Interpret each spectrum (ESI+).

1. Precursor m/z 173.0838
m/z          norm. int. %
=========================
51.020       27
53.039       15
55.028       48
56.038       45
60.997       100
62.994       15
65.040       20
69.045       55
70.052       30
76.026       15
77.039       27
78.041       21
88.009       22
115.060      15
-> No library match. Formula: undetermined. Low-mass fragments fit 69.045 C3H5N2+, 55.028 C2H3N2+, 53.039 C4H5+. Eluted at 1.6 min.

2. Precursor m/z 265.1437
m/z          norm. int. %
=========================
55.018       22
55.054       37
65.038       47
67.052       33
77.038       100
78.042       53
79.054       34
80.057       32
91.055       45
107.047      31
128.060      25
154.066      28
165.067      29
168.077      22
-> Tentative composition C15H21O4+. Confidence 0.68. Eluted at 1.7 min.
Assigned peaks: m/z 107.047 C7H7O+ (C8H14O3 lost); m/z 91.055 C7H7+ (C8H14O4 lost); m/z 79.054 C6H7+ (C9H14O4 lost); m/z 77.038 C6H5+ (C9H16O4 lost); m/z 65.038 C5H5+; m/z 55.054 C4H7+; m/z 55.018 C3H3O+

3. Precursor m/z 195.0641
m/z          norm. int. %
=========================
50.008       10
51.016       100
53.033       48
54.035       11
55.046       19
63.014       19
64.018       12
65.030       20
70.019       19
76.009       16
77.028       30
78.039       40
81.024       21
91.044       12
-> Tentative composition C10H11O4+. This scan alone may not settle the call. Some main peaks are unassigned, so the spectrum may be mixed. Eluted at 1.3 min.

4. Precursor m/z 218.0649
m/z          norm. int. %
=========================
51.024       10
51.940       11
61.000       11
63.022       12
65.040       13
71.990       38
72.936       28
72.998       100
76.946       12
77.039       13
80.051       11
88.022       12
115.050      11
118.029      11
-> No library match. Candidate ion formulas, none certain: C9H16NOS2+ 0.13. Low-mass fragments fit 77.039 C6H5+, 65.040 C5H5+, 51.024 C4H3+. Eluted at 0.8 min.

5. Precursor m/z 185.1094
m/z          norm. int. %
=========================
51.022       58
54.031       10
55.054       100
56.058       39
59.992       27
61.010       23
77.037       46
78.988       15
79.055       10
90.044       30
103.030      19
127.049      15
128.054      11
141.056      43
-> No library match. Candidate ion formulas, none certain: C9H17N2S+ 0.10. Low-mass fragments fit 79.055 C6H7+, 55.054 C4H7+. Eluted at 1.1 min.

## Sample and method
Organism or sample type: Antarctic bacteria
MS platform: Agilent QTOF
Sample: medium: ISP4
Dataset: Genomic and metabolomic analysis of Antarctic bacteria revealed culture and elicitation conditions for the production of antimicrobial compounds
